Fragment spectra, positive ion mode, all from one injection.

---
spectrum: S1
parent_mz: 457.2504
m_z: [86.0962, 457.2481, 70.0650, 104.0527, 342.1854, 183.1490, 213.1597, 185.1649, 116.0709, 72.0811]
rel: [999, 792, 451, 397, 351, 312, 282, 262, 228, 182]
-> Ion C21H37N4O5S+, likely [M+H]+ of C21H36N4O5S; structure open. Confidence 0.77. tR 6.0 min.
Peak assignments: 70.0650 C4H8N+ | 72.0811 C4H10N+ | 86.0962 C5H12N+ | 104.0527 C4H10NS+ | 116.0709 C5H10NO2+ | 183.1490 C10H19N2O+ | 185.1649 C10H21N2O+ | 213.1597 C11H21N2O2+ | 342.1854 C16H28N3O3S+ | 457.2481 precursor

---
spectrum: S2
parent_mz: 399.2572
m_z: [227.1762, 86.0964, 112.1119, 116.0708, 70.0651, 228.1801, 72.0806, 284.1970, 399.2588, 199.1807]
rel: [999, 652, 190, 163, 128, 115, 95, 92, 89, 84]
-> Small ions: 116.0708 C5H10NO2+, 112.1119 C7H14N+, 86.0964 C5H12N+, 72.0806 C4H10N+, 70.0651 C4H8N+. Often a marker: 86.0964 (leucine or isoleucine immonium); isomers are possible. tR 6.0 min.

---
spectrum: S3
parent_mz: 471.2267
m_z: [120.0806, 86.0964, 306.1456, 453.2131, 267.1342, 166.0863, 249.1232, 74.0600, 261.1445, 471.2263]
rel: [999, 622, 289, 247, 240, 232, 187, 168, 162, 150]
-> Ion C24H31N4O6+, likely [M+H]+ of C24H30N4O6; structure open. Confidence 0.85. tR 6.1 min.
Structure candidates for C24H30N4O6 [M+H]+, most likely first: CC(O)C(NC(=O)CNC(=O)C(N)Cc1ccccc1)C(=O)NC(Cc1ccccc1)C(=O)O (in silico) (17%) | none of these (83%)
Peak assignments: 74.0600 C3H8NO+ | 86.0964 C5H12N+ | 120.0806 C8H10N+ | 166.0863 C9H12NO2+ | 249.1232 C13H17N2O3+ | 261.1445 C11H21N2O5+ | 267.1342 C13H19N2O4+ | 306.1456 C15H20N3O4+ | 453.2131 C24H29N4O5+ (loss of H2O) | 471.2263 precursor

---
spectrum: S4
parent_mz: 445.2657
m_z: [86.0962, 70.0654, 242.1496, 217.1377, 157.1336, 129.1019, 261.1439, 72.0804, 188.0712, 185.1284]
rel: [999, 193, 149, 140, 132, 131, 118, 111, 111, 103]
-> Ion C20H37N4O7+, likely [M+H]+ of C20H36N4O7; structure open. Confidence 0.78. tR 6.1 min.
Peak assignments: 70.0654 C4H8N+ | 72.0804 C4H10N+ | 86.0962 C5H12N+ | 129.1019 C6H13N2O+ | 157.1336 C8H17N2O+ | 185.1284 C9H17N2O2+ | 188.0712 C11H10NO2+ | 242.1496 C11H20N3O3+ | 261.1439 C11H21N2O5+

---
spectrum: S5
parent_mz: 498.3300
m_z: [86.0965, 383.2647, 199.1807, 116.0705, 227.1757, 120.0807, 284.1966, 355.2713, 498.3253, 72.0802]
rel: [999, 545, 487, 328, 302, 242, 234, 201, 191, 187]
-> Ion formula probably C24H44N5O6+. Confidence 0.56. tR 6.2 min.
Peak assignments: 72.0802 C4H10N+ | 86.0965 C5H12N+ | 116.0705 C5H10NO2+ | 120.0807 C8H10N+ | 199.1807 C11H23N2O+ | 227.1757 C12H23N2O2+ | 284.1966 C14H26N3O3+ | 355.2713 C18H35N4O3+ | 383.2647 C19H35N4O4+ | 498.3253 precursor

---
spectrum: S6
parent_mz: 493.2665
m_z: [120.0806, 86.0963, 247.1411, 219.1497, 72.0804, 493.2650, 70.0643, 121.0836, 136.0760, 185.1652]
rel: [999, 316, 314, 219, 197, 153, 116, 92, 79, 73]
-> Tentatively Asp-Leu-Phe-Val, CC(C)CC(NC(=O)C(N)CC(=O)O)C(=O)NC(Cc1ccccc1)C(=O)NC(C(=O)O)C(C)C or a related isomer (C24H36N4O7, [M+H]+). Confidence 0.52. tR 6.3 min.
Peak assignments: 70.0643 C4H8N+ | 72.0804 C4H10N+ | 86.0963 C5H12N+ | 120.0806 C8H10N+ | 136.0760 C8H10NO+ | 185.1652 C10H21N2O+ | 219.1497 C13H19N2O+ | 493.2650 precursor

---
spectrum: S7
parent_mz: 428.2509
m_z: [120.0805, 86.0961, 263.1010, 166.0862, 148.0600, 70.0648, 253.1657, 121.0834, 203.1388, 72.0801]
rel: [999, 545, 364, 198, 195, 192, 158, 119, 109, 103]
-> Small ions: 120.0805 C8H10N+, 86.0961 C5H12N+, 72.0801 C4H10N+, 70.0648 C4H8N+. Often a marker: 120.0805 (phenylalanine immonium), 86.0961 (leucine or isoleucine immonium), 70.0648 (proline immonium); isomers are possible. tR 6.5 min.

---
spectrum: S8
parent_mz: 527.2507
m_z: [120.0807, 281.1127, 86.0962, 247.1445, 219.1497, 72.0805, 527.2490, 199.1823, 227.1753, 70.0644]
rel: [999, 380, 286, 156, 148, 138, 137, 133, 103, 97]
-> Ion C27H35N4O7+, likely [M+H]+ of C27H34N4O7; structure open. Confidence 0.90. tR 6.5 min.
Peak assignments: 70.0644 C4H8N+ | 72.0805 C4H10N+ | 86.0962 C5H12N+ | 120.0807 C8H10N+ | 219.1497 C13H19N2O+ | 227.1753 C12H23N2O2+ | 247.1445 C14H19N2O2+ | 281.1127 C13H17N2O5+ | 527.2490 precursor

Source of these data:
Species: Vibrio coralliilyticus
Mass spectrometer: impact II
Sample metadata: material: bacterial culture from coral isolate; extract: fresh (wet) material
